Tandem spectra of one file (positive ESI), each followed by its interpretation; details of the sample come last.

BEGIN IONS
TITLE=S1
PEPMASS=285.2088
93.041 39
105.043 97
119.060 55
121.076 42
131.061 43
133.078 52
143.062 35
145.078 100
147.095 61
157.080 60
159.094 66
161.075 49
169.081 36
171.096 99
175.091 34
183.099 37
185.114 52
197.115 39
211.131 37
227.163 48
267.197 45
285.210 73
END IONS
Mass differences fit H2O to 267.197. By mass alone: 119.060 C7H7N2+. No formula scored well. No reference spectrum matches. RT = 1 s

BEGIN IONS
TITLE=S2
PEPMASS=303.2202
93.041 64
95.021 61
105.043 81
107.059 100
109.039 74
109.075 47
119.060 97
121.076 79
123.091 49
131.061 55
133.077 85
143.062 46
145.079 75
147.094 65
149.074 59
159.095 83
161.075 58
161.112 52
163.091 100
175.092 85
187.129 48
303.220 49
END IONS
No formula scored well. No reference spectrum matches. RT = 3 s

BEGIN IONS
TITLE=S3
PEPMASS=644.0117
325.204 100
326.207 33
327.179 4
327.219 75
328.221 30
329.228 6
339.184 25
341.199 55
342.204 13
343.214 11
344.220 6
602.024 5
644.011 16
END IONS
Likely inorganic or metal-containing ion. This scan alone may not settle the call. Confidence 0.78. RT = 8 s

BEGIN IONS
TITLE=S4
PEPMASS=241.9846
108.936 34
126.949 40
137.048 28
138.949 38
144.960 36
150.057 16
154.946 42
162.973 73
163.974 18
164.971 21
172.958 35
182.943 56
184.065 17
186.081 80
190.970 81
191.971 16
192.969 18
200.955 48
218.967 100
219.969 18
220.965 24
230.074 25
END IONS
Likely inorganic or metal-containing ion. Confidence 0.80. RT = 12 s

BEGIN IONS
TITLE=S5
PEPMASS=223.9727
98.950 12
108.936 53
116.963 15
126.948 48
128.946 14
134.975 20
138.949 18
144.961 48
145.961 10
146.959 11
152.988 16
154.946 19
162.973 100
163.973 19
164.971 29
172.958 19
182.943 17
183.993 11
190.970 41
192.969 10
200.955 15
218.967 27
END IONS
Likely inorganic or metal-containing ion. Confidence 0.80. RT = 13 s

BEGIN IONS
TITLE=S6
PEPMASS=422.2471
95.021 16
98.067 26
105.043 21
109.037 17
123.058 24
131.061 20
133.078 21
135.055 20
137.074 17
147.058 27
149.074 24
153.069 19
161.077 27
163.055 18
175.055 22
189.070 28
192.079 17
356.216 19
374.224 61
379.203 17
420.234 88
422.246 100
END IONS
No formula scored well. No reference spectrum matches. RT = 21 s

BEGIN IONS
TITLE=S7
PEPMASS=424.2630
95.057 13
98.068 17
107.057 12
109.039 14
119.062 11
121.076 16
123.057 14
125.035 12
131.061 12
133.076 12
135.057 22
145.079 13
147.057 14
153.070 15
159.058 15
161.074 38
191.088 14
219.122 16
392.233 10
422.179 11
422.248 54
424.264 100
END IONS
By mass alone: 153.070 C12H9+. No formula scored well. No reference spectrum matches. RT = 22 s

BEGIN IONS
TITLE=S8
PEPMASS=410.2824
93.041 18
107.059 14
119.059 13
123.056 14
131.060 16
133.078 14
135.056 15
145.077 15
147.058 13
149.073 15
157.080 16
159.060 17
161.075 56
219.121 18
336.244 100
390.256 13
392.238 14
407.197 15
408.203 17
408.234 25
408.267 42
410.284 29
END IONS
By mass alone: 123.056 C6H7N2O+. No formula scored well. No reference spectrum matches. RT = 22 s

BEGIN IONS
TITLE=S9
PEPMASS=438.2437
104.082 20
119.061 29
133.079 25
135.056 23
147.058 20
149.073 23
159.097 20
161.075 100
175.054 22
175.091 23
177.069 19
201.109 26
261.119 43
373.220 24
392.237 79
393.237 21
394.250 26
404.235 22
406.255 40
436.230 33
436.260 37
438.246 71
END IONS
Mass differences fit CH2O2 to 392.237. By mass alone: 104.082 C3H10N3O+. No formula scored well. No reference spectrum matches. RT = 23 s

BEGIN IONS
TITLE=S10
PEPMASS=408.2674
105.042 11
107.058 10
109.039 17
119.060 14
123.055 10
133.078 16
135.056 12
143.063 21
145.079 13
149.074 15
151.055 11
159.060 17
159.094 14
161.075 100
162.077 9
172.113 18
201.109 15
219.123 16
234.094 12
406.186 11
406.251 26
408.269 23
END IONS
By mass alone: 123.055 C6H7N2O+, 119.060 C7H7N2+, 109.039 C5H5N2O+. No formula scored well. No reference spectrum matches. RT = 25 s

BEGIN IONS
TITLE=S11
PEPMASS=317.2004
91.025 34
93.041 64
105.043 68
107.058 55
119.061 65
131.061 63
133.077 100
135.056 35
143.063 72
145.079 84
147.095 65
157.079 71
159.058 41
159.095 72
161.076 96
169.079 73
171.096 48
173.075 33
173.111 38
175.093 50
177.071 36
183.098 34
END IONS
No formula scored well. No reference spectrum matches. RT = 28 s

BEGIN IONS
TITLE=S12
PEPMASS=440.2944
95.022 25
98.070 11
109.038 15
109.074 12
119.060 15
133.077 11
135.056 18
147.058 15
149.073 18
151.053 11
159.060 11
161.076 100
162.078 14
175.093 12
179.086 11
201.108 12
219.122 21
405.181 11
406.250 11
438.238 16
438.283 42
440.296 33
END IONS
By mass alone: 119.060 C7H7N2+. No formula scored well. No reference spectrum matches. RT = 29 s

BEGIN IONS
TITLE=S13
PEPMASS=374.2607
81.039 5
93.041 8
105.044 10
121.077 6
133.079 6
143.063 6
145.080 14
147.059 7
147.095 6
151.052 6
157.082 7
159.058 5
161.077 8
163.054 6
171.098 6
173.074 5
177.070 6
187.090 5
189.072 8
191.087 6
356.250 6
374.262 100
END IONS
Mass differences fit H2O to 356.250. By mass alone: 105.044 C6H5N2+. No formula scored well. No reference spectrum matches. RT = 30 s

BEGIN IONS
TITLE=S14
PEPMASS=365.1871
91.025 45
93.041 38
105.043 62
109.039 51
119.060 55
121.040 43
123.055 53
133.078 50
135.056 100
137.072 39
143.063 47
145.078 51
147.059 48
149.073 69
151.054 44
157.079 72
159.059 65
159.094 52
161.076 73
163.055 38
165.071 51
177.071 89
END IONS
By mass alone: 123.055 C6H7N2O+, 109.039 C5H5N2O+. No formula scored well. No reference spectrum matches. RT = 32 s

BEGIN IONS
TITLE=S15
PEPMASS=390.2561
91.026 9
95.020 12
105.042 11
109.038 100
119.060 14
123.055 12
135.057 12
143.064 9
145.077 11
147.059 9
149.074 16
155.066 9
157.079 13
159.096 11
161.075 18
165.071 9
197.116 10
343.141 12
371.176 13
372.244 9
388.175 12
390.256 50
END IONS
By mass alone: 123.055 C6H7N2O+. No formula scored well. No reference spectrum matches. RT = 35 s

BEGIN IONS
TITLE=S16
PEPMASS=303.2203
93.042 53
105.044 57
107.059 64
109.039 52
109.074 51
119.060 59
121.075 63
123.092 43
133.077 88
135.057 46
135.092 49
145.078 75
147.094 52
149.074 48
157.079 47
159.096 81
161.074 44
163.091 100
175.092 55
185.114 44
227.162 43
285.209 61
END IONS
Mass differences fit H2O to 285.209. No formula scored well. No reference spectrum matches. RT = 38 s

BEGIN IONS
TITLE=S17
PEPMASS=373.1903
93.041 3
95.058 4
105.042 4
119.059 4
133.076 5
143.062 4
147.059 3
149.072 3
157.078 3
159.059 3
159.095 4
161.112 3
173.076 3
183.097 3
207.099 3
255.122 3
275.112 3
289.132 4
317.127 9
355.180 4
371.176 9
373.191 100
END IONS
Mass differences fit H2O to 355.180, C4H8 to 317.127. No formula scored well. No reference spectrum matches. RT = 41 s

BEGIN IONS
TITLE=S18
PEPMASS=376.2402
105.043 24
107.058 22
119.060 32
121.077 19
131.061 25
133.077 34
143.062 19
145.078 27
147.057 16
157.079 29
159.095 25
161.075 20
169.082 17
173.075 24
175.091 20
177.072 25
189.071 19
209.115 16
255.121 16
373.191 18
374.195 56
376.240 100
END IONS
By mass alone: 119.060 C7H7N2+. No formula scored well. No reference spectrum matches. RT = 44 s

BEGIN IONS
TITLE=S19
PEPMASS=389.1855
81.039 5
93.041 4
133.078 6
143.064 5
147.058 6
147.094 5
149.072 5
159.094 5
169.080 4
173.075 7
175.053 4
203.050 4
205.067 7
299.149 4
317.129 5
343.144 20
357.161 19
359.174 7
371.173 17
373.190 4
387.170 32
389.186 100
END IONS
Mass differences fit H2O to 371.173, CH2O to 359.174, C2H6O to 343.144. No formula scored well. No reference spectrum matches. RT = 45 s

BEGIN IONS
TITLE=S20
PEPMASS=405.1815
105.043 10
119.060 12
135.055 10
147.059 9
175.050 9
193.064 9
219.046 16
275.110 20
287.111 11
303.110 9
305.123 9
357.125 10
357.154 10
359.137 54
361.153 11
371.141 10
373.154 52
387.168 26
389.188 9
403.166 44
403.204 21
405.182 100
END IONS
C24H25N2O4+; most likely C24H24N2O4 as [M+H]+. No structure assigned. RT = 47 s

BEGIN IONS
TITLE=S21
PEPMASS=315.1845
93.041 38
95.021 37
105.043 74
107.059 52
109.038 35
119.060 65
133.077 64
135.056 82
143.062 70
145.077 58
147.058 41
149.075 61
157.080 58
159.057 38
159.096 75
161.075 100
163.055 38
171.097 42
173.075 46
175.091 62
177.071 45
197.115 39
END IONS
By mass alone: 163.055 C13H7+, 119.060 C7H7N2+. No formula scored well. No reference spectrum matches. RT = 50 s

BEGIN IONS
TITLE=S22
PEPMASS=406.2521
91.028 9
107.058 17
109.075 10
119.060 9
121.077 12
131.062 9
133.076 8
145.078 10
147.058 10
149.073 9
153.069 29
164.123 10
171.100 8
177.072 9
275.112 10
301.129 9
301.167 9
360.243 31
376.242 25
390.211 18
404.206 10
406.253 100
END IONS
By mass alone: 119.060 C7H7N2+. No formula scored well. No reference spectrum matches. RT = 55 s

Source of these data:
Organism: Sarcophyton glaucum
MS platform: maXis
Sample: strain: S. glaucum clade D; latitude and longitude as deposited: 7.21 N, 134.38 E; method: C18 reverse phase, ESI positive, maXis; material: soft coral crude extract; setting: Neco Channel; extract: dichloromethane-methanol (1:1)
Project: Sarcophyton coral samples from Palau
Keywords: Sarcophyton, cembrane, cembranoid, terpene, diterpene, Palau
